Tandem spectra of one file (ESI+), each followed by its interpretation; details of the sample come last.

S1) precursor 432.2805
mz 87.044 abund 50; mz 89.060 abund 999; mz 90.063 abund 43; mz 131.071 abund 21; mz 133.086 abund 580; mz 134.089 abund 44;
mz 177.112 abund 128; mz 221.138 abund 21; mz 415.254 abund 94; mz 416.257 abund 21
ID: Likely Nonaethylene glycol, OCCOCCOCCOCCOCCOCCOCCOCCOCCO (C18H38O10, [M+NH4]+). Likely class: Organooxygen compounds. Retention 151 s.
Ranked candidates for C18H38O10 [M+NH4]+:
  Nonaethylene glycol, OCCOCCOCCOCCOCCOCCOCCOCCOCCO, p=0.88
  something else, p=0.12

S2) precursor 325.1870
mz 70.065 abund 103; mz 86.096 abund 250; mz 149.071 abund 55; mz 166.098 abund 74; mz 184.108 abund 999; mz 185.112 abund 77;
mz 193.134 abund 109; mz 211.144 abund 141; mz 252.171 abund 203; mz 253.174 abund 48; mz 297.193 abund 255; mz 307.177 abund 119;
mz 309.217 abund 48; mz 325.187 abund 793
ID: Mass differences fit H2O to 307.177, CO to 297.193. C15H25N4O4+; most likely C15H24N4O4 as [M+H]+. No structure assigned. Likely class: Carboxylic acids and derivatives. Retention 154 s.

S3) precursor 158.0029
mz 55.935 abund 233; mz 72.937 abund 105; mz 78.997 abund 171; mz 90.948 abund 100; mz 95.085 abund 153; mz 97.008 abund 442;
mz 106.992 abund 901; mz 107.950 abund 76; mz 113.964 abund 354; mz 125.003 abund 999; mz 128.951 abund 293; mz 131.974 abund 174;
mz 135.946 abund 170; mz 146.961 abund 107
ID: Likely iron adduct ion: FeC5H10O2+. A better scan would help confirm this. Retention 155 s.

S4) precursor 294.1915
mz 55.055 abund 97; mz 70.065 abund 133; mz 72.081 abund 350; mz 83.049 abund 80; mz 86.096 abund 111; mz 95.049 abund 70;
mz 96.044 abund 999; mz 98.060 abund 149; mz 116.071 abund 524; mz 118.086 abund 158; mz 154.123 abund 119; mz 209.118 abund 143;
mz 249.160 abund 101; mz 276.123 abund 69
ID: Ion formula probably C13H28NO6+. This ion alone may not settle the call. Retention 157 s.

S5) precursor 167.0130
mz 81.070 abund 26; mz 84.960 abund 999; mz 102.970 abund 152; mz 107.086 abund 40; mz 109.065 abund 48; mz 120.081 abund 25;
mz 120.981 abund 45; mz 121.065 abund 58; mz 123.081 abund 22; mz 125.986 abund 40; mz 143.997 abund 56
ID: Likely calcium adduct ion: CaC5H7N2O2+. Retention 151 s.

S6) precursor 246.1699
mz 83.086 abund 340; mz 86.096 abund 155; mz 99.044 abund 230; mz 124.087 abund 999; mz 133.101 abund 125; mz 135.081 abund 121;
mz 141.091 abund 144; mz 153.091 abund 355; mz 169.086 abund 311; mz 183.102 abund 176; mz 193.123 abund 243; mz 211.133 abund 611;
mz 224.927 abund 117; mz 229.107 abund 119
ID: Mass differences fit H2O + NH3 to 211.133. C12H24NO4+; most likely C12H20O4 as [M+NH4]+. No structure assigned. Retention 150 s.
Ranked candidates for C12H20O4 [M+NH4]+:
  CC(=O)CCC(=O)CCCCCCC(=O)O (in silico), p=0.06
  3-(5,6-dihydroxyheptyl)-4-methyl-2H-furan-5-one, CC1=C(CCCCC(O)C(C)O)COC1=O, p=0.04
  something else, p=0.90

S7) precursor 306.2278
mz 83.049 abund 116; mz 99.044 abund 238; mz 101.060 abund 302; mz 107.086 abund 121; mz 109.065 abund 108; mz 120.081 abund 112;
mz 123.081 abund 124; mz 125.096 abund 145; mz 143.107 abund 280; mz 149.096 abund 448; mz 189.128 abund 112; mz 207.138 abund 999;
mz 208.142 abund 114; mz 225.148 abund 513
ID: C15H32NO5+; most likely C15H28O5 as [M+NH4]+. No structure assigned. Retention 151 s.

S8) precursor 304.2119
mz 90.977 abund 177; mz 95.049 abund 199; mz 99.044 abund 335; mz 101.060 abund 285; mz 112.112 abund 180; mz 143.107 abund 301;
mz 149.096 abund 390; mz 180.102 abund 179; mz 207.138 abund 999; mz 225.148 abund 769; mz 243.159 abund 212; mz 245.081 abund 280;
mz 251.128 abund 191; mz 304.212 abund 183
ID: Ion formula probably C15H30NO5+. Retention 152 s.

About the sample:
Organism or sample type: Homo sapiens
Instrument: Q Exactive
Method: positive mode, Q Exactive
Clinical group: schizophrenia
Material: stool
Study: Schizophrenia and aging study
